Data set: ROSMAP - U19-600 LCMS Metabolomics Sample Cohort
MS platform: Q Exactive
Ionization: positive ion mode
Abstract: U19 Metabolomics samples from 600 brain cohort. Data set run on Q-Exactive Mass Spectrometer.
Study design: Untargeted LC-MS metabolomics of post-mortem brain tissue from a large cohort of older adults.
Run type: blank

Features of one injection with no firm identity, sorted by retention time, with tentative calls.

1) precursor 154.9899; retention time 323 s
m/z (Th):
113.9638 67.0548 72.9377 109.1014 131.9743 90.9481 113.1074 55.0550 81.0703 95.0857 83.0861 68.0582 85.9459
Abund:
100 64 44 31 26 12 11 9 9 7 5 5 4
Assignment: Reads as iron adduct ion (FeC4H7N2O+).

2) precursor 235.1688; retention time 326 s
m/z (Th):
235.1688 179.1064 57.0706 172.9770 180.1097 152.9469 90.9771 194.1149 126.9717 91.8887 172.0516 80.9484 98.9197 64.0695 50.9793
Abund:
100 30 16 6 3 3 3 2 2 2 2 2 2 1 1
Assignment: [M+H]+ of C15H22O2, probably 3,5-Ditert-butyl-4-hydroxybenzaldehyde, CC(C)(C)c1cc(C=O)cc(C(C)(C)C)c1O.
Candidates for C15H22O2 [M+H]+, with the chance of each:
- 0.84 3,5-Ditert-butyl-4-hydroxybenzaldehyde, CC(C)(C)c1cc(C=O)cc(C(C)(C)C)c1O
- 0.08 3,5-Di-tert-butylsalicylaldehyde, CC(C)(C)c1cc(C=O)c(O)c(C(C)(C)C)c1
- 0.08 something else
Peak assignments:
- 235.1688 C15H23O2+ precursor
- 179.1064 C11H15O2+ loss of C4H8
- 57.0706 C4H9+

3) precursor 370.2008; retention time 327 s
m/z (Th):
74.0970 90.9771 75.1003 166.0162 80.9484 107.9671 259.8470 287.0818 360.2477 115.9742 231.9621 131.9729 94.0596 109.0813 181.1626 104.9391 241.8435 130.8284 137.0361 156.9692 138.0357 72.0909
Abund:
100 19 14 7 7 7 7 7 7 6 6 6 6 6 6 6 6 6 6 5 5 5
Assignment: Best ion formula, uncertain: C22H28NO4+. This ion alone may not settle the call.
Peak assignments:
- 74.0970 C4H12N+

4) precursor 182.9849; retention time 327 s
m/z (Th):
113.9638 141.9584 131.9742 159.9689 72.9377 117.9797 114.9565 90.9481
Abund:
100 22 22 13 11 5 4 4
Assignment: Reads as inorganic or metal-containing ion.

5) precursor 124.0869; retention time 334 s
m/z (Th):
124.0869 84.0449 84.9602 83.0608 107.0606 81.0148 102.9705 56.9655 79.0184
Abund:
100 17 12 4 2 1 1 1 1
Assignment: Best ion formula, uncertain: C6H10N3+.

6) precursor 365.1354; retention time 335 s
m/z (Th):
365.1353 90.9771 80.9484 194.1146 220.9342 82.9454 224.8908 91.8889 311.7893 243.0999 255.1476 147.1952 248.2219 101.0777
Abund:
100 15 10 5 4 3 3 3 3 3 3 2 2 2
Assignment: Best ion formula, uncertain: C20H22NaO5+. This ion alone may not settle the call.

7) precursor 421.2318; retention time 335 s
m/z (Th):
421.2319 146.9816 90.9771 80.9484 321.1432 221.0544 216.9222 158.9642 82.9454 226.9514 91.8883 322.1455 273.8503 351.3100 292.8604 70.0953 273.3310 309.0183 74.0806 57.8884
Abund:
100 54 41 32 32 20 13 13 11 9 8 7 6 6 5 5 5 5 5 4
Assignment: [M+Na]+ of C18H39O7P, probably Tri(butoxyethyl)phosphate, CCCCOCCOP(=O)(OCCOCCCC)OCCOCCCC.

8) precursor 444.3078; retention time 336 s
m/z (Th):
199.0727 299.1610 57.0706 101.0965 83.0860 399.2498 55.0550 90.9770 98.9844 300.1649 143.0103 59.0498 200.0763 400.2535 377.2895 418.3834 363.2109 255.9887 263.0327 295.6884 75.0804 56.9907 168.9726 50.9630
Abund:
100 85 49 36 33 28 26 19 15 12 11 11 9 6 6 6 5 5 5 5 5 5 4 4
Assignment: C20H47NO7P+; most likely C20H43O7P as [M+NH4]+. No structure assigned.
Peak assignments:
- 399.2498 C18H40O7P+ loss of C2H7N
- 299.1610 C12H28O6P+
- 199.0727 C6H16O5P+
- 143.0103 C2H8O5P+
- 101.0965 C6H13O+
- 98.9844 H4O4P+
- 83.0860 C6H11+
- 75.0804 C4H11O+
- 59.0498 C3H7O+
- 57.0706 C4H9+
- 55.0550 C4H7+
